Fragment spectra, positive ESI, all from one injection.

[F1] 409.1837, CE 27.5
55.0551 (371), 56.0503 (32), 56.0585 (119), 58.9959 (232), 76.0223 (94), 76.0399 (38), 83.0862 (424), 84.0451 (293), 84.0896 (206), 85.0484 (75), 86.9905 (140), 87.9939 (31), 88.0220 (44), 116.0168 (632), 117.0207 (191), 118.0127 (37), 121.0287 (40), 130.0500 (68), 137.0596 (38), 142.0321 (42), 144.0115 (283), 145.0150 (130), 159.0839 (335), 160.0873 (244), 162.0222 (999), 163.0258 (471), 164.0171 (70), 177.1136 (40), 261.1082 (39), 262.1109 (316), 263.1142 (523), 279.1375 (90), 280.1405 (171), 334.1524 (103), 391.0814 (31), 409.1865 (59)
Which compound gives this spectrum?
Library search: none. Formula: undetermined. Precursor loses C2H5NO2 to 334.1524, C5H7NO3 to 280.1405. Low-mass fragments fit 160.0873 C9H10N3+, 130.0500 C5H8NO3+, 84.0451 C4H6NO+, 83.0862 C6H11+. Possible markers: 84.0451 (glutamate or glutamine fragment).

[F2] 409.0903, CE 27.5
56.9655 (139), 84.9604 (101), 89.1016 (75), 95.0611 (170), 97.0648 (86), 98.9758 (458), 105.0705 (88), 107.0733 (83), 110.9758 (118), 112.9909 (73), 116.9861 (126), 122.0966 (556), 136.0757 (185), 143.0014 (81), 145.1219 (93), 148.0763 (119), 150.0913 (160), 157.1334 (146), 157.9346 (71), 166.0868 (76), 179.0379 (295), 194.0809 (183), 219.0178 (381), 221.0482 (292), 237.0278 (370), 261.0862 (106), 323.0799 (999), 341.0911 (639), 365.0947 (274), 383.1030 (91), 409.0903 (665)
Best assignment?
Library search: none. Formula: undetermined. Low-mass fragments fit 166.0868 C9H12NO2+, 150.0913 C9H12NO+, 136.0757 C8H10NO+, 122.0966 C8H12N+, 105.0705 C8H9+, 97.0648 C6H9O+. Possible markers: 136.0757 (tyrosine immonium).

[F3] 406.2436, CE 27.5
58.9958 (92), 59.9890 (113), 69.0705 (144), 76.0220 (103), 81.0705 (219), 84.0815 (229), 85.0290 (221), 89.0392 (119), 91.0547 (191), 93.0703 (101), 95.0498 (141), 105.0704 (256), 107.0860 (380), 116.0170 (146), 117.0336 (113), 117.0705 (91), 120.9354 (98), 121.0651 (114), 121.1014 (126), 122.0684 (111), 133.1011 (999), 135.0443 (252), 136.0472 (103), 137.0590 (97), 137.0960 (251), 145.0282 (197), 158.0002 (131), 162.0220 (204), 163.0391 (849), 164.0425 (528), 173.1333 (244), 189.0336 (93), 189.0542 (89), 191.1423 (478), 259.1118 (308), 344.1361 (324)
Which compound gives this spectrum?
Ion formula probably C19H36NO8+.
Fragment ions: 189.0542: C11H9O3+; 173.1333: C13H17+; 163.0391: C9H7O3+; 145.0282: C9H5O2+; 137.0960: C9H13O+; 135.0443: C8H7O2+; 133.1011: C10H13+; 121.1014: C9H13+; 121.0651: C8H9O+; 117.0705: C9H9+; 117.0336: C8H5O+; 107.0860: C8H11+; 105.0704: C8H9+; 95.0498: C6H7O+; 93.0703: C7H9+; 91.0547: C7H7+; 89.0392: C7H5+; 85.0290: C4H5O2+; 81.0705: C6H9+; 69.0705: C5H9+

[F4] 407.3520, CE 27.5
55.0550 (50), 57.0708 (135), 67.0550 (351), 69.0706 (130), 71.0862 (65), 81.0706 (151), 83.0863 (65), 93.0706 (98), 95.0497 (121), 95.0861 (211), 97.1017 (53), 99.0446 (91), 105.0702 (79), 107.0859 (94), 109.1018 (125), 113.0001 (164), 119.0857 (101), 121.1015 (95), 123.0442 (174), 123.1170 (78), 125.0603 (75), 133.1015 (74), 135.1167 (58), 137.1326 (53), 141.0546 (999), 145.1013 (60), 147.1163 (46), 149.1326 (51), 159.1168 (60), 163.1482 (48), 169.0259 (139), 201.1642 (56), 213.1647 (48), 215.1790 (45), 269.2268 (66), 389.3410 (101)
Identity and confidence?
C26H47O3+; most likely C26H46O3 as [M+H]+. No structure assigned.
Fragment ions: 215.1790: C16H23+; 213.1647: C16H21+; 201.1642: C15H21+; 163.1482: C12H19+; 159.1168: C12H15+; 149.1326: C11H17+; 147.1163: C11H15+; 145.1013: C11H13+; 141.0546: C7H9O3+; 137.1326: C10H17+; 135.1167: C10H15+; 133.1015: C10H13+; 125.0603: C7H9O2+; 123.1170: C9H15+; 123.0442: C7H7O2+; 121.1015: C9H13+; 119.0857: C9H11+; 109.1018: C8H13+; 107.0859: C8H11+; 105.0702: C8H9+; 99.0446: C5H7O2+; 97.1017: C7H13+; 95.0861: C7H11+; 95.0497: C6H7O+; 93.0706: C7H9+; 83.0863: C6H11+; 81.0706: C6H9+; 71.0862: C5H11+; 69.0706: C5H9+; 67.0550: C5H7+; 57.0708: C4H9+; 55.0550: C4H7+
Chance of each structure for C26H46O3 [M+H]+: 11% 2-heptadecyl-4-hydroxy-2,3,4,6,7,8-hexahydrochromen-5-one, CCCCCCCCCCCCCCCCCC1CC(O)C2=C(CCCC2=O)O1; 7% CC(C)CCCC(C)CCCC(C)CCCC1(C)CCC2=C(CCC(O)C2=O)O1 (in silico); 3% 3-henicos-1-enyloxane-2,6-dione, CCCCCCCCCCCCCCCCCCCC=CC1CCC(=O)OC1=O; 79% not listed

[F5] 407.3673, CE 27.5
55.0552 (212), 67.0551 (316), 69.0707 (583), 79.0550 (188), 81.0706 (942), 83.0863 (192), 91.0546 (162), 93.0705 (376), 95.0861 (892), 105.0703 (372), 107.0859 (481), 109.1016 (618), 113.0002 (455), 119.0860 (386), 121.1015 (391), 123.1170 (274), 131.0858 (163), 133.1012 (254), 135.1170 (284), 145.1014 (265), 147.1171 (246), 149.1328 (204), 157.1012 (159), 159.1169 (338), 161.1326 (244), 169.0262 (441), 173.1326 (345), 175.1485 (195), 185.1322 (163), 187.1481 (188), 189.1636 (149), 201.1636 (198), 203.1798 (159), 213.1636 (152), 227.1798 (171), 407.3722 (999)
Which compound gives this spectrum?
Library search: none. Formula: undetermined. Low-mass fragments fit 173.1326 C13H17+, 161.1326 C12H17+, 159.1169 C12H15+, 157.1012 C12H13+, 149.1328 C11H17+, 147.1171 C11H15+, 145.1014 C11H13+, 135.1170 C10H15+, 133.1012 C10H13+, 131.0858 C10H11+, 123.1170 C9H15+, 121.1015 C9H13+, 119.0860 C9H11+, 109.1016 C8H13+, 107.0859 C8H11+, 105.0703 C8H9+, 95.0861 C7H11+, 93.0705 C7H9+, 91.0546 C7H7+. Possible markers: 91.0546 (benzyl or tropylium).

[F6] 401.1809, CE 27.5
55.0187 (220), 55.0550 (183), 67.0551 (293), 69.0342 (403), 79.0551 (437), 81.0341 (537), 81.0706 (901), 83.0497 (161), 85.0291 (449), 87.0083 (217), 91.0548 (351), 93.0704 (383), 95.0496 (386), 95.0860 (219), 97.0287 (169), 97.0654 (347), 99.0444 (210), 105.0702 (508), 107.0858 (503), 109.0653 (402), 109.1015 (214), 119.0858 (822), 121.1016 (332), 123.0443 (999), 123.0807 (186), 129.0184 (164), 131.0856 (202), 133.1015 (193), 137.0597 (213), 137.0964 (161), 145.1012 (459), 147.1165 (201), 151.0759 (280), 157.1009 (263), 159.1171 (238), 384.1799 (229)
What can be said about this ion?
C19H29O9+; most likely C19H28O9 as [M+H]+. No structure assigned.
Fragment ions: 384.1799: C19H28O8+•; 159.1171: C12H15+; 157.1009: C12H13+; 151.0759: C9H11O2+; 147.1165: C11H15+; 145.1012: C11H13+; 137.0964: C9H13O+; 137.0597: C8H9O2+; 133.1015: C10H13+; 131.0856: C10H11+; 129.0184: C5H5O4+; 123.0807: C8H11O+; 123.0443: C7H7O2+; 121.1016: C9H13+; 119.0858: C9H11+; 109.1015: C8H13+; 109.0653: C7H9O+; 107.0858: C8H11+; 105.0702: C8H9+; 99.0444: C5H7O2+; 97.0654: C6H9O+; 97.0287: C5H5O2+; 95.0860: C7H11+; 95.0496: C6H7O+; 93.0704: C7H9+; 91.0548: C7H7+; 87.0083: C3H3O3+; 85.0291: C4H5O2+; 83.0497: C5H7O+; 81.0706: C6H9+; 81.0341: C5H5O+; 79.0551: C6H7+; 69.0342: C4H5O+; 67.0551: C5H7+; 55.0550: C4H7+; 55.0187: C3H3O+

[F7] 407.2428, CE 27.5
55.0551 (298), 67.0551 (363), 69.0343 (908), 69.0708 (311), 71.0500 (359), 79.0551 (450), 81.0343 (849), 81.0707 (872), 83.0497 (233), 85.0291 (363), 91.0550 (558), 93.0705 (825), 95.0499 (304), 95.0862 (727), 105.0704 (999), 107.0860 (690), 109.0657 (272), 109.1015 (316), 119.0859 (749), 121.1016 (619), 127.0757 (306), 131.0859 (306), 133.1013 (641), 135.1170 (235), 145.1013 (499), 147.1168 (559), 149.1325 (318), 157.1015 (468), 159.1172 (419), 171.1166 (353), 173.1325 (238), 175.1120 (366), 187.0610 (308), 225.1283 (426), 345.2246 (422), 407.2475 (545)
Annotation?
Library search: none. Formula: undetermined. Low-mass fragments fit 173.1325 C13H17+, 159.1172 C12H15+, 157.1015 C12H13+, 149.1325 C11H17+, 147.1168 C11H15+, 145.1013 C11H13+, 135.1170 C10H15+, 133.1013 C10H13+, 131.0859 C10H11+, 127.0757 C7H11O2+, 121.1016 C9H13+, 119.0859 C9H11+, 109.1015 C8H13+, 107.0860 C8H11+, 105.0704 C8H9+, 95.0862 C7H11+, 93.0705 C7H9+, 83.0497 C5H7O+.

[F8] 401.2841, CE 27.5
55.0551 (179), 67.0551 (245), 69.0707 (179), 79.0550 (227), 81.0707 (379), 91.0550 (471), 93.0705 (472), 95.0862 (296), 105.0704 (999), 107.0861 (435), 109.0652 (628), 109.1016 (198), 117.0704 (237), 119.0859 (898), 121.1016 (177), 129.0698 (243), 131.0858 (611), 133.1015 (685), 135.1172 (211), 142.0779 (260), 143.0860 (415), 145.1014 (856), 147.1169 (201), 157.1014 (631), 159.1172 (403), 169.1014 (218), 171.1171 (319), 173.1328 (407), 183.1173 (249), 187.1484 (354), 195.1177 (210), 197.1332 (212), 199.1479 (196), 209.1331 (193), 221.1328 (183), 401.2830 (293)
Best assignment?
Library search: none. Candidate ion formulas, none certain: C29H37O+ 0.83. If C29H37O+: fragment formulas: 221.1328 C17H17+, 209.1331 C16H17+, 199.1479 C15H19+, 197.1332 C15H17+, 195.1177 C15H15+, 187.1484 C14H19+, 183.1173 C14H15+, 173.1328 C13H17+, 171.1171 C13H15+, 169.1014 C13H13+, 159.1172 C12H15+, 157.1014 C12H13+, 147.1169 C11H15+, 145.1014 C11H13+, 143.0860 C11H11+, 135.1172 C10H15+, 133.1015 C10H13+, 131.0858 C10H11+, 129.0698 C10H9+, 121.1016 C9H13+, 119.0859 C9H11+, 117.0704 C9H9+, 109.1016 C8H13+, 109.0652 C7H9O+, 107.0861 C8H11+, 105.0704 C8H9+, 95.0862 C7H11+, 93.0705 C7H9+, 91.0550 C7H7+, 81.0707 C6H9+, 79.0550 C6H7+, 69.0707 C5H9+, 67.0551 C5H7+, 55.0551 C4H7+.

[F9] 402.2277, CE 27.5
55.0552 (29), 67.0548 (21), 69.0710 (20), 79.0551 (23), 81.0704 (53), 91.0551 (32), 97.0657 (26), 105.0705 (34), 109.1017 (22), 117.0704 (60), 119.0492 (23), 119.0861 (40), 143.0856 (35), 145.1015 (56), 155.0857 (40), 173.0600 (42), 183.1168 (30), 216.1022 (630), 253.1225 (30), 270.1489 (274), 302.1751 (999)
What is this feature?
C23H32NO5+; most likely C23H31NO5 as [M+H]+. No structure assigned.
Fragment ions: 302.1751: C18H24NO3+; 270.1489: C17H20NO2+; 216.1022: C13H14NO2+; 173.0600: C11H9O2+; 155.0857: C12H11+; 145.1015: C11H13+; 119.0861: C9H11+; 117.0704: C9H9+; 81.0704: C6H9+

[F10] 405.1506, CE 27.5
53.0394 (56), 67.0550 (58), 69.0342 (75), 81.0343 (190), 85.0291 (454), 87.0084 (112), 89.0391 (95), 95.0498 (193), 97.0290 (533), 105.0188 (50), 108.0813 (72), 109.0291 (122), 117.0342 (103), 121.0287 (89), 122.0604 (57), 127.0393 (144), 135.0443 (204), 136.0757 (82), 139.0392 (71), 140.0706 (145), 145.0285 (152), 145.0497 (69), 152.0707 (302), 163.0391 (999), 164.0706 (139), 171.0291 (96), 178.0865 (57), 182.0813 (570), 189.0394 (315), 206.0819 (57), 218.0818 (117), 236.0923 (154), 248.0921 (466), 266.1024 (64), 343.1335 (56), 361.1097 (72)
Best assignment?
Ion formula probably C16H25N2O10+.
Fragment ions: 266.1024: C13H16NO5+; 248.0921: C13H14NO4+; 236.0923: C12H14NO4+; 218.0818: C12H12NO3+; 206.0819: C11H12NO3+; 189.0394: C7H9O6+; 182.0813: C9H12NO3+; 178.0865: C10H12NO2+; 171.0291: C7H7O5+; 164.0706: C9H10NO2+; 163.0391: C9H7O3+; 152.0707: C8H10NO2+; 145.0497: C6H9O4+; 145.0285: C9H5O2+; 140.0706: C7H10NO2+; 139.0392: C7H7O3+; 136.0757: C8H10NO+; 135.0443: C8H7O2+; 127.0393: C6H7O3+; 122.0604: C7H8NO+; 121.0287: C7H5O2+; 117.0342: C8H5O+; 109.0291: C6H5O2+; 108.0813: C7H10N+; 105.0188: C3H5O4+; 97.0290: C5H5O2+; 95.0498: C6H7O+; 89.0391: C7H5+; 87.0084: C3H3O3+; 85.0291: C4H5O2+; 81.0343: C5H5O+; 69.0342: C4H5O+; 67.0550: C5H7+; 53.0394: C4H5+

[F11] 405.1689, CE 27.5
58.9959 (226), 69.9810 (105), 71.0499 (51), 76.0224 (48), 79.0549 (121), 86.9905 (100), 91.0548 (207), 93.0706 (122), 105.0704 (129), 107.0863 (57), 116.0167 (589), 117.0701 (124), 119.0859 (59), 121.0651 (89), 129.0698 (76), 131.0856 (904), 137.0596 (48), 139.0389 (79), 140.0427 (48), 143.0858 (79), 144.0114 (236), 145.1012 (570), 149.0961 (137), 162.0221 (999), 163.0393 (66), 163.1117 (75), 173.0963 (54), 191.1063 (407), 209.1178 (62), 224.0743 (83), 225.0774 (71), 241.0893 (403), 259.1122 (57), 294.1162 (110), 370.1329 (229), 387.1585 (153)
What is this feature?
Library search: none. Candidate ion formulas, none certain: C17H29N2O7S+ 0.80. The first would be C17H28N2O7S as [M+H]+. If C17H29N2O7S+: assigned ions: 387.1585 C17H27N2O6S+, 370.1329 C17H24NO6S+, 294.1162 C15H20NO3S+, 259.1122 C11H19N2O3S+, 241.0893 C12H17O3S+, 224.0743 C11H14NO2S+, 209.1178 C12H17O3+, 191.1063 C12H15O2+, 173.0963 C12H13O+, 163.1117 C11H15O+, 163.0393 C9H7O3+, 162.0221 C5H8NO3S+, 149.0961 C10H13O+, 145.1012 C11H13+, 144.0114 C5H6NO2S+, 143.0858 C11H11+, 139.0389 C7H7O3+, 137.0596 C8H9O2+, 131.0856 C10H11+, 129.0698 C10H9+, 121.0651 C8H9O+, 119.0859 C9H11+, 117.0701 C9H9+, 116.0167 C4H6NOS+, 107.0863 C8H11+, 105.0704 C8H9+, 93.0706 C7H9+, 91.0548 C7H7+, 86.9905 C3H3OS+, 79.0549 C6H7+, 76.0224 C2H6NS+, 71.0499 C4H7O+, 58.9959 C2H3S+. Precursor loses H2O to 387.1585, H2O + NH3 to 370.1329.

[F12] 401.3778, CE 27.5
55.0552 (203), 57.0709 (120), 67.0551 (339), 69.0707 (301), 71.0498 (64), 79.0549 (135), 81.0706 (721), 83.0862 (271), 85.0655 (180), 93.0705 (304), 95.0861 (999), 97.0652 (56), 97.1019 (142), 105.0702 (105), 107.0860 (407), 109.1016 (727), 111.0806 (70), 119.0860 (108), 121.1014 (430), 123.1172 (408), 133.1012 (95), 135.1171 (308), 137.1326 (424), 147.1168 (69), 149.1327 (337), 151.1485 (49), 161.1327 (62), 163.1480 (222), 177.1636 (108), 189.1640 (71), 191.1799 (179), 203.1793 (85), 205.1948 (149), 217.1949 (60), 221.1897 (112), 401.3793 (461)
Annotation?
C28H49O+; most likely C28H48O as [M+H]+. No structure assigned. Likely class: Steroids and steroid derivatives.
Fragment ions: 401.3793: precursor; 221.1897: C15H25O+; 217.1949: C16H25+; 205.1948: C15H25+; 203.1793: C15H23+; 191.1799: C14H23+; 189.1640: C14H21+; 177.1636: C13H21+; 163.1480: C12H19+; 161.1327: C12H17+; 151.1485: C11H19+; 149.1327: C11H17+; 147.1168: C11H15+; 137.1326: C10H17+; 135.1171: C10H15+; 133.1012: C10H13+; 123.1172: C9H15+; 121.1014: C9H13+; 119.0860: C9H11+; 111.0806: C7H11O+; 109.1016: C8H13+; 107.0860: C8H11+; 105.0702: C8H9+; 97.1019: C7H13+; 97.0652: C6H9O+; 95.0861: C7H11+; 93.0705: C7H9+; 85.0655: C5H9O+; 83.0862: C6H11+; 81.0706: C6H9+; 79.0549: C6H7+; 71.0498: C4H7O+; 69.0707: C5H9+; 67.0551: C5H7+; 57.0709: C4H9+; 55.0552: C4H7+
Chance of each structure for C28H48O [M+H]+: 4% CC1=C(CCC2=CCCC3(C)C2CCC3C(C)CCC(C)C(C)C)CC(O)CC1; 3% Fungisterol, CC(C)C(C)CCC(C)C1CCC2C3=CCC4CC(O)CCC4(C)C3CCC21C; 3% CC(C)C(C)CCC(C)C1CCC2C3=CCC4CCCC(O)C4(C)C3CCC21C; 90% not listed

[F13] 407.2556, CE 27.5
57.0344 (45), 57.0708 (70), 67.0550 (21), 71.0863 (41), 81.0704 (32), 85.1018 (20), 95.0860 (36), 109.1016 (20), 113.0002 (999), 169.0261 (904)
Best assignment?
C20H40O6P+; most likely C20H39O6P as [M+H]+. No structure assigned. Likely class: Glycerophospholipids.
Fragment ions: 169.0261: C4H10O5P+; 113.0002: CH6O4P+; 71.0863: C5H11+; 57.0708: C4H9+; 57.0344: C3H5O+
Chance of each structure: 16% CCCCCCCCCCCCCCCC(=O)OCC1COP(=O)(OC)O1 as [M+H]+ (in silico); 9% CCCCCCCCCCCCCCCC(=O)OCC(O)COP(=O)(O)OC as [M+H-H2O]+; 75% not listed

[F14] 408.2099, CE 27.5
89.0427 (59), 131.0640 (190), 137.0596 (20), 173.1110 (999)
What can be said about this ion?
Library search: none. Candidate ion formulas, none certain: C24H30N3OS+ 0.34.

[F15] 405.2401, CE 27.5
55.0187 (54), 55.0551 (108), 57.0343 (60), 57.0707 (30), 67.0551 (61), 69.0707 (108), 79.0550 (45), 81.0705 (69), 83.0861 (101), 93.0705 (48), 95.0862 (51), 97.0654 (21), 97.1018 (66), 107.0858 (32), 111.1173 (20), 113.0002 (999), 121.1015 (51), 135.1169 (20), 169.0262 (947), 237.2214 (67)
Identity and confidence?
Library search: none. Candidate ion formulas, none certain: C20H38O6P+ 0.45. Low-mass fragments fit 121.1015 C9H13+, 97.1018 C7H13+, 95.0862 C7H11+, 83.0861 C6H11+, 81.0705 C6H9+.

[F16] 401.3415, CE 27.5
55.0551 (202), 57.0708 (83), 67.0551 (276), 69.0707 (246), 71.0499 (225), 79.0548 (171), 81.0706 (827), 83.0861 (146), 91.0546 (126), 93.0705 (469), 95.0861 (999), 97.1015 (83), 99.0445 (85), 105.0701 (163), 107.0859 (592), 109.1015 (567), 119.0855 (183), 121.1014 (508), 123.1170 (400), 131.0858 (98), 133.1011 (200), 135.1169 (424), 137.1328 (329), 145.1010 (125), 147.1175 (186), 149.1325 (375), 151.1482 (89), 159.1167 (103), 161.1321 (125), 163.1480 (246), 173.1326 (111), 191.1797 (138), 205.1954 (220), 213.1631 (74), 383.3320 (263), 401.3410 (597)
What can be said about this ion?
C27H45O2+; most likely C27H44O2 as [M+H]+. No structure assigned.
Fragment ions: 401.3410: precursor; 383.3320: C27H43O+; 205.1954: C15H25+; 191.1797: C14H23+; 173.1326: C13H17+; 163.1480: C12H19+; 161.1321: C12H17+; 159.1167: C12H15+; 151.1482: C11H19+; 149.1325: C11H17+; 147.1175: C11H15+; 145.1010: C11H13+; 137.1328: C10H17+; 135.1169: C10H15+; 133.1011: C10H13+; 131.0858: C10H11+; 123.1170: C9H15+; 121.1014: C9H13+; 119.0855: C9H11+; 109.1015: C8H13+; 107.0859: C8H11+; 105.0701: C8H9+; 99.0445: C5H7O2+; 97.1015: C7H13+; 95.0861: C7H11+; 93.0705: C7H9+; 91.0546: C7H7+; 83.0861: C6H11+; 81.0706: C6H9+; 79.0548: C6H7+; 71.0499: C4H7O+; 69.0707: C5H9+; 67.0551: C5H7+; 57.0708: C4H9+; 55.0551: C4H7+
Chance of each structure for C27H44O2 [M+H]+: 30% 7-Oxocholesterol, CC(C)CCCC(C)C1CCC2C3C(=O)C=C4CC(O)CCC4(C)C3CCC12C; 8% 7-Dehydrocholesterol 5,6-oxide, CC(C)CCCC(C)C1CCC2C3=CC4OC45CC(O)CCC5(C)C3CCC21C; 6% C=C1CC(O)C(O)CC1=CC=C1CCCC2(C)C1CCC2C(C)CCCC(C)C; 6% alfacalcidol, C=C1C(=CC=C2CCCC3(C)C2CCC3C(C)CCCC(C)C)CC(O)CC1O; 4% CC(C)CCCC(C)C1CCC2C3CC(=O)C4C(=O)CCCC4(C)C3CCC12C; 46% not listed

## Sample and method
Study organism: Adiantum capillus-veneris
Instrument: Q Exactive
Project: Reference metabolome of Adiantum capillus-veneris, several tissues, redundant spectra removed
